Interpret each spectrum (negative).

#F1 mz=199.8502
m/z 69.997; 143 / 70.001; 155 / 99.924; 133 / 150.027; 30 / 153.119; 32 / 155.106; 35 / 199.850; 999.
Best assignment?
Reads as inorganic or metal-containing ion. A better scan would help confirm this. tR 920 s. Collision energy 21.5.

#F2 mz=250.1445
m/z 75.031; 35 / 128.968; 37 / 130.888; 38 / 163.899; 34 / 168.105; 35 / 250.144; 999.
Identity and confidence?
Reads as inorganic or metal-containing ion. A better scan would help confirm this. tR 921 s. Collision energy 21.5.

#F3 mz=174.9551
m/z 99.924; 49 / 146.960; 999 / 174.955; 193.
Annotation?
Reads as inorganic or metal-containing ion. tR 921 s. Collision energy 21.5.

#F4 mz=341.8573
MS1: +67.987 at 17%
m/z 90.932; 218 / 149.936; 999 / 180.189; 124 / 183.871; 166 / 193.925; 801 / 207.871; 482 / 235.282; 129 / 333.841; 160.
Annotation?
Reads as inorganic or metal-containing ion. tR 921 s. Collision energy 21.5.

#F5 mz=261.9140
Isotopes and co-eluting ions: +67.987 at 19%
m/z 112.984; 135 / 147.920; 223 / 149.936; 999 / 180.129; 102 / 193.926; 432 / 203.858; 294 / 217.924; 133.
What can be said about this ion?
Reads as inorganic or metal-containing ion. tR 922 s. Collision energy 21.5.

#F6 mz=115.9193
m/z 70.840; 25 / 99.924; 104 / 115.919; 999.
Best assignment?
Reads as inorganic or metal-containing ion. A better scan would help confirm this. tR 922 s. Collision energy 21.5.

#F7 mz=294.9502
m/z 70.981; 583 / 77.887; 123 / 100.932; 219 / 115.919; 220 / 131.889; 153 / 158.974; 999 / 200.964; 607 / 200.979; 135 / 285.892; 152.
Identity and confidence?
Reads as inorganic or metal-containing ion. tR 923 s. Collision energy 21.5.

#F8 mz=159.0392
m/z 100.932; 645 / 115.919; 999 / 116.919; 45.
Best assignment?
Reads as inorganic or metal-containing ion. The spectrum may be mixed. tR 923 s. Collision energy 21.5.

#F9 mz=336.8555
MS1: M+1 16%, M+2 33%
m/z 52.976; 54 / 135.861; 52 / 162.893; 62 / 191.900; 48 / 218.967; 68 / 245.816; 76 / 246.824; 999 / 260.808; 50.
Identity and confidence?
Reads as inorganic or metal-containing ion. tR 924 s. Collision energy 21.5.

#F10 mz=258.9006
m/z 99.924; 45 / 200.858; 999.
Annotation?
Reads as inorganic or metal-containing ion. A better scan would help confirm this. tR 924 s. Collision energy 21.5.

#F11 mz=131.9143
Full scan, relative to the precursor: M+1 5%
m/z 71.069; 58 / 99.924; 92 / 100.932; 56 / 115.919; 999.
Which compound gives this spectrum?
Reads as inorganic or metal-containing ion. A better scan would help confirm this. tR 924 s. Collision energy 21.5.

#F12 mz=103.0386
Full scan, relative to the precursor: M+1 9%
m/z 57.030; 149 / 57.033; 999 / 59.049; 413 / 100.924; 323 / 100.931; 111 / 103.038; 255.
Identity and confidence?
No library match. Formula: undetermined. Neutral losses: CO2 to 59.049, CH2O2 to 57.033. tR 924 s. Collision energy 21.5.

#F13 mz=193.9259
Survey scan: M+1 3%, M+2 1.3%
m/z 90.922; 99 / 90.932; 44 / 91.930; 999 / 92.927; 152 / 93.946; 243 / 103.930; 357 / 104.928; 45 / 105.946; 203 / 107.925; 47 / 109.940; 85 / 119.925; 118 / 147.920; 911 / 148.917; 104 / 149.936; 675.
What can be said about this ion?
Reads as inorganic or metal-containing ion. tR 925 s. Collision energy 21.5.

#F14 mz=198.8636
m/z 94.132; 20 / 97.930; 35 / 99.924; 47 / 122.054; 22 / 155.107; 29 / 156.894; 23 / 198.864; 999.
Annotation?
Reads as inorganic or metal-containing ion. tR 925 s. Collision energy 21.5.

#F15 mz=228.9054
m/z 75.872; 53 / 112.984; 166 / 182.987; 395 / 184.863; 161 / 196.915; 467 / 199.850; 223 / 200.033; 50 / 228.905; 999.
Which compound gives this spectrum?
Reads as inorganic or metal-containing ion. tR 925 s. Collision energy 21.5.

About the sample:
Organism: Solanum lycopersicum
MS platform: Thermo Q Exactive Plus Orbitrap
Material: roots
Treatment: control (no waterlogging)
Extract: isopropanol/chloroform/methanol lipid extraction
Method: C30 reversed phase, negative mode
Strain: Moneymaker
This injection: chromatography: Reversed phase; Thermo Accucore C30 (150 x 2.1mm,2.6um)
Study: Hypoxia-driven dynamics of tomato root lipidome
